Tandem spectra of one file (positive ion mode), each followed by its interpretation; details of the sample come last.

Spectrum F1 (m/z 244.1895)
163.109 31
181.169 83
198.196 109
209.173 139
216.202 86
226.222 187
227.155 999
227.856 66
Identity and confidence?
Ion formula probably C13H26NO3+. Some main peaks are unassigned, so the spectrum may be mixed. Retention 1732 s.

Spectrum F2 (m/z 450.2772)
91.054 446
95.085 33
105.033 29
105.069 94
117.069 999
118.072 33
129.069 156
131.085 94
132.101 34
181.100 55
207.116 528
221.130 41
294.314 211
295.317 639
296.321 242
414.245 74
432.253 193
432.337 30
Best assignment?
Fragments with one fitting formula: 131.085 C10H11+, 129.069 C10H9+, 117.069 C9H9+, 105.069 C8H9+, 91.054 C7H7+. Commonly read as 91.054 (benzyl or tropylium), though other structures fit. No formula scored well. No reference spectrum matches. Retention 1732 s.

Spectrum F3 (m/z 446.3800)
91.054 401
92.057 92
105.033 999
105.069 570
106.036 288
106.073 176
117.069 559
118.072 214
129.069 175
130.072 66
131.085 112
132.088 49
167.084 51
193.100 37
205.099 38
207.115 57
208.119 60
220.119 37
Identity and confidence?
Fragments with one fitting formula: 131.085 C10H11+, 129.069 C10H9+, 117.069 C9H9+, 105.069 C8H9+, 91.054 C7H7+. Commonly read as 91.054 (benzyl or tropylium), though other structures fit. Formula candidates: C25H52NO5+ (61% of fragment height). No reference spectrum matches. Retention 1733 s.

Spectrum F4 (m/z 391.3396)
93.054 256 C3H9O3+
95.085 84 C7H11+
97.101 114 C7H13+
101.059 316 C5H9O2+
103.075 91 C5H11O2+
105.054 88 C4H9O3+
109.101 93 C8H13+
111.116 80 C8H15+
113.059 67 C6H9O2+
115.075 330 C6H11O2+
119.069 270 C5H11O3+
123.116 68 C9H15+
131.069 999 C6H11O3+
133.085 567
149.022 708
149.080 817 C6H13O4+
167.031 74
167.090 380 C6H15O5+
Identity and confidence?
Likely formula C22H46O5 ([M+H]+, ion C22H47O5+). Confidence 0.86. Retention 1735 s.
Candidates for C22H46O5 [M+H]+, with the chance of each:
  0.28 CC(C)CCCC(C)CCCC(C)CCCOCC(O)COCC(O)CO
  0.13 3-(3-hexadecoxy-2-hydroxypropoxy)propane-1,2-diol, CCCCCCCCCCCCCCCCOCC(O)COCC(O)CO
  0.07 CCCCC(CC)COCC(O)COCC(O)COCC(CC)CCCC
  0.52 not listed

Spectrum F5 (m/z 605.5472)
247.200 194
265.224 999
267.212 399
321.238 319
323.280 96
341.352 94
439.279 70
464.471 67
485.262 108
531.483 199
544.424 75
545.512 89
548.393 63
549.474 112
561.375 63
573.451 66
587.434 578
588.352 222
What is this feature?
The ion is C39H73O4+. This scan alone may not settle the call. Retention 1745 s.

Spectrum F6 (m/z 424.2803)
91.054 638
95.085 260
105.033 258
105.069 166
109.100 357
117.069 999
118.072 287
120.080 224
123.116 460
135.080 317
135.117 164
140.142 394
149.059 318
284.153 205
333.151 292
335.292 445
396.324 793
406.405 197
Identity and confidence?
Fragments with one fitting formula: 140.142 C9H18N+, 135.117 C10H15+, 123.116 C9H15+, 120.080 C8H10N+, 117.069 C9H9+, 109.100 C8H13+, 105.069 C8H9+, 95.085 C7H11+, 91.054 C7H7+. Commonly read as 120.080 (phenylalanine immonium), 91.054 (benzyl or tropylium), though other structures fit. No formula scored well. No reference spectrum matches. Retention 1748 s.

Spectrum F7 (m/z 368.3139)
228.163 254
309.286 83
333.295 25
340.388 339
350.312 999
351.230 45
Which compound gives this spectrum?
The ion is C22H42NO3+. This scan alone may not settle the call. Some main peaks are unassigned, so the spectrum may be mixed. Retention 1749 s.

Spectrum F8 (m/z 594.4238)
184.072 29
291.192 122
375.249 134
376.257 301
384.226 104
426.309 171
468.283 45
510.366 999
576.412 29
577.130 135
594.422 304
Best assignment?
Formula candidates: C34H61NO5P+ (87% of fragment height). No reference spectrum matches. Retention 1752 s.

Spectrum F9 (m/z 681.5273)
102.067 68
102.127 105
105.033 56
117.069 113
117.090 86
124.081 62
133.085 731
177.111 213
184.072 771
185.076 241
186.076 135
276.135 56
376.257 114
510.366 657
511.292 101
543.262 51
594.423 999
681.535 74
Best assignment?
Fragments with one fitting formula: 117.069 C9H9+, 102.127 C6H16N+. No formula scored well. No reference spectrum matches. Retention 1756 s.

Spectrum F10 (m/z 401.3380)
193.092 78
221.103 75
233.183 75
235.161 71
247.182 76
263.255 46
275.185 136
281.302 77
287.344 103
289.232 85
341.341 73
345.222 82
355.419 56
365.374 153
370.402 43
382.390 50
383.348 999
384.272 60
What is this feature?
The ion is C27H45O2+. This scan alone may not settle the call. Some main peaks are unassigned, so the spectrum may be mixed. Retention 1760 s.

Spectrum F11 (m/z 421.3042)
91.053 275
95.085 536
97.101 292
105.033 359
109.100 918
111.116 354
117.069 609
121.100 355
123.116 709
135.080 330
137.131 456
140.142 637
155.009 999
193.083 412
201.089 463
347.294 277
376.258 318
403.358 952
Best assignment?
Fragments with one fitting formula: 140.142 C9H18N+, 137.131 C10H17+, 135.080 C9H11O+, 123.116 C9H15+, 121.100 C9H13+, 117.069 C9H9+, 111.116 C8H15+, 109.100 C8H13+, 97.101 C7H13+, 95.085 C7H11+, 91.053 C7H7+. Commonly read as 91.053 (benzyl or tropylium), though other structures fit. No formula scored well. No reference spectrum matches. Retention 1763 s.

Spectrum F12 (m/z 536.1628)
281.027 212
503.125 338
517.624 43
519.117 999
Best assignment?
Reads as siloxane background ion. This scan alone may not settle the call. Confidence 0.93. Retention 1765 s.

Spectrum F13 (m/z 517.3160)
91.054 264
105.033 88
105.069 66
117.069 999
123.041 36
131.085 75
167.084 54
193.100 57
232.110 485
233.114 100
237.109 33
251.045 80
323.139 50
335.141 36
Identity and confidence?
Fragments with one fitting formula: 131.085 C10H11+, 117.069 C9H9+, 105.069 C8H9+, 91.054 C7H7+. Commonly read as 91.054 (benzyl or tropylium), though other structures fit. No formula scored well. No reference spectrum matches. Retention 1770 s.

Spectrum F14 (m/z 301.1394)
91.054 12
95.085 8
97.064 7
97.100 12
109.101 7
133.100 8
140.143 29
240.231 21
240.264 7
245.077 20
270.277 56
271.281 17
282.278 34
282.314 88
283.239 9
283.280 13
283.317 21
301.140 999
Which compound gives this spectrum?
The ion is C16H22NaO4+. Another ion of the same compound would help confirm this. Retention 1771 s.

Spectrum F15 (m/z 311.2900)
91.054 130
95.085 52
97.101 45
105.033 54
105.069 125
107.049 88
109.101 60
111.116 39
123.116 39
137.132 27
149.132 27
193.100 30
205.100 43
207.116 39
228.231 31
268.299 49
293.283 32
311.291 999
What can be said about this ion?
Fragments with one fitting formula: 111.116 C8H15+, 109.101 C8H13+, 105.069 C8H9+, 97.101 C7H13+, 95.085 C7H11+, 91.054 C7H7+. Commonly read as 91.054 (benzyl or tropylium), though other structures fit. No formula scored well. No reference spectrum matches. Retention 1772 s.

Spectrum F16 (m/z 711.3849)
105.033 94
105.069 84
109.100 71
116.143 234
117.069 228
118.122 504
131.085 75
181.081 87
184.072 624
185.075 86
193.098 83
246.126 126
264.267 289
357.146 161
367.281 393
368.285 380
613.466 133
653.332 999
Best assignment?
Fragments with one fitting formula: 131.085 C10H11+, 118.122 C6H16NO+, 117.069 C9H9+, 116.143 C7H18N+, 109.100 C8H13+, 105.069 C8H9+. No formula scored well. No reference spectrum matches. Retention 1782 s.

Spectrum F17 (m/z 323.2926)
91.054 330 C7H7+
95.085 347 C7H11+
97.101 229 C7H13+
105.033 364
109.101 540 C8H13+
113.059 701 C6H9O2+
123.116 567 C9H15+
137.095 249 C9H13O+ loss of C12H26O
137.132 467 C10H17+ loss of C11H22O2
151.147 361 C11H19+ loss of C10H20O2
155.106 228 C9H15O2+ loss of C12H24
167.048 232
217.100 261
245.095 999
277.287 258 C20H37+ loss of CH2O2
305.131 244
305.282 283 C21H37O+ loss of H2O
323.290 768 precursor
Annotation?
Ion formula probably C21H39O2+. Confidence 0.88. Retention 1783 s.

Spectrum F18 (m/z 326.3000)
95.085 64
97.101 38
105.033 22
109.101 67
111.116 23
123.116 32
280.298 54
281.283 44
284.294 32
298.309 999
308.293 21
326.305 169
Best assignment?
Fragments with one fitting formula: 109.101 C8H13+, 95.085 C7H11+. No formula scored well. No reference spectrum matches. Retention 1791 s.

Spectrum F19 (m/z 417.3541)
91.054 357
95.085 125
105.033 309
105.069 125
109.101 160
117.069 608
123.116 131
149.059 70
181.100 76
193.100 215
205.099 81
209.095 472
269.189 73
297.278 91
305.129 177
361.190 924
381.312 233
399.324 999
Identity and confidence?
Fragments with one fitting formula: 123.116 C9H15+, 117.069 C9H9+, 109.101 C8H13+, 105.069 C8H9+, 95.085 C7H11+, 91.054 C7H7+. Commonly read as 91.054 (benzyl or tropylium), though other structures fit. No formula scored well. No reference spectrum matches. Retention 1792 s.

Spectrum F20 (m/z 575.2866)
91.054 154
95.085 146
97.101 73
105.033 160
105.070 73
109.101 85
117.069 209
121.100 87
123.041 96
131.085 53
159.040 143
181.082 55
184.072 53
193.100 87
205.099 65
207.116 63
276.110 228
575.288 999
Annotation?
Fragments with one fitting formula: 131.085 C10H11+, 121.100 C9H13+, 117.069 C9H9+, 109.101 C8H13+, 105.070 C8H9+, 97.101 C7H13+, 95.085 C7H11+, 91.054 C7H7+. Commonly read as 91.054 (benzyl or tropylium), though other structures fit. No formula scored well. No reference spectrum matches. Retention 1797 s.

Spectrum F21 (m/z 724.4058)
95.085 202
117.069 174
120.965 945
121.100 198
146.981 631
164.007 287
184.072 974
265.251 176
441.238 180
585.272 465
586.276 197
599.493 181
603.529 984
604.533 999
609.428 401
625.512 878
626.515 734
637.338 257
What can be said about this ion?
Fragments with one fitting formula: 121.100 C9H13+, 117.069 C9H9+, 95.085 C7H11+. No formula scored well. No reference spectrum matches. Retention 1800 s.

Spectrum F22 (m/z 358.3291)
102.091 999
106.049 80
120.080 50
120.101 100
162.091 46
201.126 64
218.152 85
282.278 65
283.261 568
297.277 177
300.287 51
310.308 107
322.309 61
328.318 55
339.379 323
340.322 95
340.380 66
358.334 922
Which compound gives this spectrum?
Fragments with one fitting formula: 120.101 C5H14NO2+, 120.080 C8H10N+, 106.049 C3H8NO3+. No formula scored well. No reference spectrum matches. Retention 1806 s.

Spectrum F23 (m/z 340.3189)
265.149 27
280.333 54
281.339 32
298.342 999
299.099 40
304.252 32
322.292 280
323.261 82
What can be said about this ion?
The ion is C21H42NO2+. This scan alone may not settle the call. Some main peaks are unassigned, so the spectrum may be mixed. Retention 1813 s.

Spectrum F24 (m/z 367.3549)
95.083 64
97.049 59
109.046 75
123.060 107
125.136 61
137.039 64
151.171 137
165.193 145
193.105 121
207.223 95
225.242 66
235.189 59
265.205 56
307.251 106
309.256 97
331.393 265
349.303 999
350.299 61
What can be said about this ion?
Ion formula probably C24H47O2+. Some main peaks are unassigned, so the spectrum may be mixed. Retention 1814 s.

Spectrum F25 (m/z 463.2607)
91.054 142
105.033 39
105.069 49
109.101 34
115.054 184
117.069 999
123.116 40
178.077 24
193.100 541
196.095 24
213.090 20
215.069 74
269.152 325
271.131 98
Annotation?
Fragments with one fitting formula: 117.069 C9H9+, 115.054 C9H7+, 91.054 C7H7+. Formula candidates: C25H39N2O4S+ (95% of fragment height). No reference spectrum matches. Retention 1817 s.

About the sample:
Organism: Homo sapiens
Mass spectrometer: LTQ Orbitrap Velos
Study design: Lipidomics of primary human airway epithelial cells infected with recombinant icMERS-CoV or mock-treated, sampled over a 0 to 48 h time course. The design compares infected with time-matched mock cells to define the host lipid response.
Time: 48 h
Material: primary human airway epithelial cells
Method: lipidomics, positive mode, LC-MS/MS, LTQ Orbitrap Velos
Extract: MPLEx chloroform/methanol, lipid phase
Treatment: icMERS-CoV infection
Dataset: Primary human airway epithelial cells lipidome response to an icMERS coronavirus
Accession: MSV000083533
